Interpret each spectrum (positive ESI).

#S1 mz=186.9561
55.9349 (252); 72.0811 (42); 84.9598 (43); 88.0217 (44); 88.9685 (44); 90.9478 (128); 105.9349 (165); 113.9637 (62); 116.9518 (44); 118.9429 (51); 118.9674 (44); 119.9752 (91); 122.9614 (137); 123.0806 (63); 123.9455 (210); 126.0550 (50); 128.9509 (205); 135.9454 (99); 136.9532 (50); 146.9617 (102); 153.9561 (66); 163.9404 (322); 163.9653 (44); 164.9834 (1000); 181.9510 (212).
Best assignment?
Likely inorganic or metal-containing ion. Retention 83 s.

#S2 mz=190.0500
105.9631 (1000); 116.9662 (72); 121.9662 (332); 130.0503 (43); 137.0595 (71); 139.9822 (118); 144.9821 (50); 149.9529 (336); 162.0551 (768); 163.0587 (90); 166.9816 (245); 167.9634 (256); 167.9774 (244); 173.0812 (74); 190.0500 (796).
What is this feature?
Ion formula C10H8NO3+; adduct and structure open. A better scan would help confirm this. Much of the strong signal is not assigned to this ion. Retention 85 s.

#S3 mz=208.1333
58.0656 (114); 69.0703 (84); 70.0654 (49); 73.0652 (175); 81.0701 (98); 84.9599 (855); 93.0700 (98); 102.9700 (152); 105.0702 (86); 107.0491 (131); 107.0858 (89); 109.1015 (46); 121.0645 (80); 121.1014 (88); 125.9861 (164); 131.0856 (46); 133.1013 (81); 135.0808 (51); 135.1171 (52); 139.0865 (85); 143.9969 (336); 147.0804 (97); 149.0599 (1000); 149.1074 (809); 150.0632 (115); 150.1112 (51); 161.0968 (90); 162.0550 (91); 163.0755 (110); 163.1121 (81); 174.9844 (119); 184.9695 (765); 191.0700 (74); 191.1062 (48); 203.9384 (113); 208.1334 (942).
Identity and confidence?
Best ion formula, uncertain: C12H18NO2+. A better scan would help confirm this. Retention 86 s.

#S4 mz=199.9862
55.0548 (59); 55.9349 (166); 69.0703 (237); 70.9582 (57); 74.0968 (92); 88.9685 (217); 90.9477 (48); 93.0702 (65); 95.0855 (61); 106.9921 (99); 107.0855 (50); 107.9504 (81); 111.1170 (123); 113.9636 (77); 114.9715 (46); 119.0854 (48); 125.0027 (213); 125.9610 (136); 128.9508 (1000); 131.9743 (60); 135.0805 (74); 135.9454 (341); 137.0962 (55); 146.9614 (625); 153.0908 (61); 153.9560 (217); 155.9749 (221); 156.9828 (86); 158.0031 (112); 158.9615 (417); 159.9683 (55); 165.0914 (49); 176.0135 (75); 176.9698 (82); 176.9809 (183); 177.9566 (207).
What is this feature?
Likely inorganic or metal-containing ion. Retention 87 s.

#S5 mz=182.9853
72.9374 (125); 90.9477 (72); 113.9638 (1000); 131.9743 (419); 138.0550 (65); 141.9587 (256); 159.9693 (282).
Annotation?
Likely inorganic or metal-containing ion. Retention 88 s.

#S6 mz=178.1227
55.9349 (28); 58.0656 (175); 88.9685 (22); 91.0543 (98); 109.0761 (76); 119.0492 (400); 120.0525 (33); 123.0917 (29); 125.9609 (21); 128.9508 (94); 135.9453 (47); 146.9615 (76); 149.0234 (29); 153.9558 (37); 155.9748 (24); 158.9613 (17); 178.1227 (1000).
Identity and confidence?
Tentatively trimethyl(phenacyl)azanium, C[N+](C)(C)CC(=O)c1ccccc1 or a related isomer (C11H16NO, [M]+). Retention 88 s.
Assigned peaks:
  m/z 178.1227 C11H16NO+ (precursor)
  m/z 119.0492 C8H7O+ loss of C3H9N
  m/z 91.0543 C7H7+ loss of C4H9NO
  m/z 58.0656 C3H8N+
Chance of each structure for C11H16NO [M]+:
  trimethyl(phenacyl)azanium, C[N+](C)(C)CC(=O)c1ccccc1 0.36
  other 0.64

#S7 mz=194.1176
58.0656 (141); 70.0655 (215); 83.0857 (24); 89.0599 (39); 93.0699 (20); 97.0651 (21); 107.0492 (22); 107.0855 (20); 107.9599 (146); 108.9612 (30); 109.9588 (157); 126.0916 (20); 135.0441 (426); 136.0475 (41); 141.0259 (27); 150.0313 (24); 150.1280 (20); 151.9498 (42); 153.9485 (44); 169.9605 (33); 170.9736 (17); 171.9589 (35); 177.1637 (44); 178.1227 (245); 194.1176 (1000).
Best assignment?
C11H16NO2+; most likely C11H15NO2 as [M+H]+. No structure assigned. Retention 89 s.
Assigned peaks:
  m/z 194.1176 C11H16NO2+ (precursor)
  m/z 150.1280 C10H16N+ loss of CO2
  m/z 135.0441 C8H7O2+ loss of C3H9N
  m/z 126.0916 C7H12NO+ loss of C4H4O
  m/z 107.0855 C8H11+ loss of C3H5NO2
  m/z 107.0492 C7H7O+ loss of C4H9NO
  m/z 97.0651 C6H9O+ loss of C5H7NO
  m/z 93.0699 C7H9+
  m/z 83.0857 C6H11+
  m/z 70.0655 C4H8N+
  m/z 58.0656 C3H8N+

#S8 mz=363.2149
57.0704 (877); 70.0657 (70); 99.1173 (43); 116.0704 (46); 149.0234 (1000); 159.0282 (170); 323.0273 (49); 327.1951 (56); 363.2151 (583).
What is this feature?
Best ion formula, uncertain: C21H31O5+. A better scan would help confirm this. Retention 90 s.
Assigned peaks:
  m/z 363.2151 C21H31O5+ (precursor)
  m/z 327.1951 C21H27O3+ loss of 2 H2O
  m/z 159.0282 C6H7O5+
  m/z 149.0234 C8H5O3+
  m/z 99.1173 C7H15+
  m/z 57.0704 C4H9+

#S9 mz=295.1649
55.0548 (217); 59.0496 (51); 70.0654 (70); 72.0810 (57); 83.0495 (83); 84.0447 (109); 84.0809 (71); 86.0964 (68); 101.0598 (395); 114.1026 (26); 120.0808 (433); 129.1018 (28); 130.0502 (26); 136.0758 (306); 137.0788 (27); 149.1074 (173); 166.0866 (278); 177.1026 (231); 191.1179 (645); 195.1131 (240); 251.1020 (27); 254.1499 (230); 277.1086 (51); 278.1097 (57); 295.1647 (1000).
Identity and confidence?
[M+H]+ of C15H22N2O4; probably H-Tyr-Leu-OH, CC(C)CC(NC(=O)C(N)Cc1ccc(O)cc1)C(=O)O or a near isomer. Class: Carboxylic acids and derivatives. Retention 92 s.
Assigned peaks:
  m/z 295.1647 C15H23N2O4+ (precursor)
  m/z 251.1020 C12H15N2O4+ loss of C3H8
  m/z 195.1131 C10H15N2O2+
  m/z 191.1179 C11H15N2O+
  m/z 177.1026 C10H13N2O+
  m/z 166.0866 C9H12NO2+
  m/z 149.1074 C9H13N2+
  m/z 136.0758 C8H10NO+
  m/z 130.0502 C5H8NO3+
  m/z 129.1018 C6H13N2O+
  m/z 120.0808 C8H10N+
  m/z 101.0598 C5H9O2+
  m/z 86.0964 C5H12N+
  m/z 84.0809 C5H10N+
  m/z 84.0447 C4H6NO+
  m/z 83.0495 C5H7O+
  m/z 72.0810 C4H10N+
  m/z 70.0654 C4H8N+
  m/z 59.0496 C3H7O+
  m/z 55.0548 C4H7+

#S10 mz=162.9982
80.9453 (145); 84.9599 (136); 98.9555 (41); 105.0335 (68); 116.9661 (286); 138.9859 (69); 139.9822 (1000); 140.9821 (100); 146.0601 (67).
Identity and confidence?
Likely inorganic or metal-containing ion. Retention 92 s.

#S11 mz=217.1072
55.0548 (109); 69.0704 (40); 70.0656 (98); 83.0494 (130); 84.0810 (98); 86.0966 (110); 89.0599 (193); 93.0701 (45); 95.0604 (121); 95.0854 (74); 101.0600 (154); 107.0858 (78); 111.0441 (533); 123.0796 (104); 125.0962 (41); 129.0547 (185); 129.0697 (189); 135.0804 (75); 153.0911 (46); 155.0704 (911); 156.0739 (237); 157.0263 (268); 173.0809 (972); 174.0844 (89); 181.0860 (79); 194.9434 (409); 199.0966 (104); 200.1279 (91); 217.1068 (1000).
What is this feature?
Losses from the precursor: H2O to 199.0966, C6H10O5 to 55.0548. Fragments with one fitting formula: 107.0858 C8H11+, 95.0854 C7H11+, 95.0604 C5H7N2+, 89.0599 C4H9O2+, 86.0966 C5H12N+, 84.0810 C5H10N+, 70.0656 C4H8N+, 55.0548 C4H7+. Possible markers: 89.0599 (polyethylene glycol unit). No confident formula. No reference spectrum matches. Retention 94 s.

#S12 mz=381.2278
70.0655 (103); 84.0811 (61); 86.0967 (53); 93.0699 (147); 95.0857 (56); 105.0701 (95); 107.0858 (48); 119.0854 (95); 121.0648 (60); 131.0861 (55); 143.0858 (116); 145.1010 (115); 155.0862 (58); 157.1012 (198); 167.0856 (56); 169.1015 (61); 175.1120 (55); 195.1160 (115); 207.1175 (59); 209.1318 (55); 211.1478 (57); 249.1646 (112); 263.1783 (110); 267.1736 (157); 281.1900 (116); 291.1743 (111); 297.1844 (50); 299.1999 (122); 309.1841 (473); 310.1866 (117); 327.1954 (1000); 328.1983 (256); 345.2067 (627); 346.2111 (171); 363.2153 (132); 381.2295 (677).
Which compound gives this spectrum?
Losses from the precursor: 2 H2O to 345.2067, 3 H2O to 327.1954. Fragments with one fitting formula: 169.1015 C13H13+, 157.1012 C12H13+, 155.0862 C12H11+, 145.1010 C11H13+, 143.0858 C11H11+, 131.0861 C10H11+, 119.0854 C9H11+, 105.0701 C8H9+, 95.0857 C7H11+, 93.0699 C7H9+, 86.0967 C5H12N+, 84.0811 C5H10N+, 70.0655 C4H8N+. Candidate ion formulas, none certain: C22H29N4O2+, score 0.28. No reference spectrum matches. Retention 96 s.

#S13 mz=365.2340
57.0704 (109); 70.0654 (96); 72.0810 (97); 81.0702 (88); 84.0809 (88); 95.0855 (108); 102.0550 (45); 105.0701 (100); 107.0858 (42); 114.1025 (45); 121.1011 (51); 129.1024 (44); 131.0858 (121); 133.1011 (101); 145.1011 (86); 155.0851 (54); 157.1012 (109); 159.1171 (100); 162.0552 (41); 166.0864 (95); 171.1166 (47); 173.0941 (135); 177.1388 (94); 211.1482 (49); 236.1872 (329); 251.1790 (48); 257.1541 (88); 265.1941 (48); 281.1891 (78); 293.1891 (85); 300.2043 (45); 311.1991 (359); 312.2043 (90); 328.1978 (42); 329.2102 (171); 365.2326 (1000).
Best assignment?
Fragments with one fitting formula: 159.1171 C12H15+, 157.1012 C12H13+, 145.1011 C11H13+, 131.0858 C10H11+, 107.0858 C8H11+, 105.0701 C8H9+, 102.0550 C4H8NO2+, 95.0855 C7H11+, 84.0809 C5H10N+, 81.0702 C6H9+, 72.0810 C4H10N+, 70.0654 C4H8N+, 57.0704 C4H9+. Possible markers: 84.0809 (lysine or pipecolate immonium), 70.0654 (proline immonium). No confident formula. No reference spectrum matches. Retention 100 s.

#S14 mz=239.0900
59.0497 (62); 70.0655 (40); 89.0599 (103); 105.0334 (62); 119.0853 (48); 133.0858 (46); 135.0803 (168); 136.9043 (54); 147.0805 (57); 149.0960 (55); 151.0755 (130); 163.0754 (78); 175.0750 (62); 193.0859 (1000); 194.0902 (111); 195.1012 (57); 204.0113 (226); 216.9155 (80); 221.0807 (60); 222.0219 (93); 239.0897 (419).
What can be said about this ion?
C12H15O5+; most likely C12H14O5 as [M+H]+. No structure assigned. A better scan would help confirm this. Retention 108 s.
Assigned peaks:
  m/z 239.0897 C12H15O5+ (precursor)
  m/z 221.0807 C12H13O4+ loss of H2O
  m/z 195.1012 C11H15O3+ loss of CO2
  m/z 193.0859 C11H13O3+ loss of CH2O2
  m/z 175.0750 C11H11O2+ loss of CH2O2 + H2O
  m/z 163.0754 C10H11O2+ loss of C2H4O3
  m/z 151.0755 C9H11O2+ loss of C3H4O3
  m/z 149.0960 C10H13O+ loss of C2H2O4
  m/z 147.0805 C10H11O+ loss of C2H4O4
  m/z 135.0803 C9H11O+
  m/z 119.0853 C9H11+
  m/z 105.0334 C7H5O+
  m/z 89.0599 C4H9O2+
  m/z 59.0497 C3H7O+

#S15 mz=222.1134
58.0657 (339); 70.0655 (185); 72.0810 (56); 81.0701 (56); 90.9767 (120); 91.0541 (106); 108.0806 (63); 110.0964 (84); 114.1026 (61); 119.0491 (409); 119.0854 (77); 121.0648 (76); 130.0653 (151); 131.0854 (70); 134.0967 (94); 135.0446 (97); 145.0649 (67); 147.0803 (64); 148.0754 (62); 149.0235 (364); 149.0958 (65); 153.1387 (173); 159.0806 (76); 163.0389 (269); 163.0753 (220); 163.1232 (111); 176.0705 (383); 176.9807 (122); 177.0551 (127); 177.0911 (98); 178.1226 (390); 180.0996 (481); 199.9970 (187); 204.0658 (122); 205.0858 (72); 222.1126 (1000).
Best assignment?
C12H16NO3+; most likely C12H15NO3 as [M+H]+. No structure assigned. A better scan would help confirm this. Retention 109 s.
Assigned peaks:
  m/z 222.1126 C12H16NO3+ (precursor)
  m/z 205.0858 C12H13O3+ loss of NH3
  m/z 178.1226 C11H16NO+ loss of CO2
  m/z 177.0911 C11H13O2+ loss of CH3NO
  m/z 177.0551 C10H9O3+ loss of C2H7N
  m/z 176.0705 C10H10NO2+ loss of C2H6O
  m/z 163.0753 C10H11O2+ loss of C2H5NO
  m/z 163.0389 C9H7O3+ loss of C3H9N
  m/z 159.0806 C11H11O+ loss of CH5NO2
  m/z 149.0958 C10H13O+ loss of C2H3NO2
  m/z 149.0235 C8H5O3+ loss of C4H11N
  m/z 148.0754 C9H10NO+ loss of C3H6O2
  m/z 147.0803 C10H11O+ loss of C2H5NO2
  m/z 145.0649 C10H9O+ loss of C2H7NO2
  m/z 135.0446 C8H7O2+ loss of C4H9NO
  m/z 134.0967 C9H12N+ loss of C3H4O3
  m/z 131.0854 C10H11+ loss of C2H5NO3
  m/z 130.0653 C9H8N+ loss of C3H8O3
  m/z 121.0648 C8H9O+
  m/z 119.0854 C9H11+
  m/z 119.0491 C8H7O+
  m/z 110.0964 C7H12N+
  m/z 108.0806 C7H10N+
  m/z 91.0541 C7H7+
  m/z 81.0701 C6H9+
  m/z 72.0810 C4H10N+
  m/z 70.0655 C4H8N+
  m/z 58.0657 C3H8N+

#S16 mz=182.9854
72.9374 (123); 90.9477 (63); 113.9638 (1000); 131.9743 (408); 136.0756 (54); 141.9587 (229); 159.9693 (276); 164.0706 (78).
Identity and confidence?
Likely inorganic or metal-containing ion. Retention 109 s.

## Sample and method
Organism or sample type: Rattus norvegicus
Instrument: Q Exactive
Study design: Fecal metabolomics of male Sprague Dawley rats fed a control diet or a prebiotic diet (galactooligosaccharides and polydextrose) over several weeks. Samples were collected at two research sites, alongside environmental and blank controls.
Preparation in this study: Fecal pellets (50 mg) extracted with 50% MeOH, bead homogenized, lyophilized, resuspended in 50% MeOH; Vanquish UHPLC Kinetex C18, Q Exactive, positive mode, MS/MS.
Material: feces
Title: ONR RatStudy
Keywords: Sleep Deprivation
MassIVE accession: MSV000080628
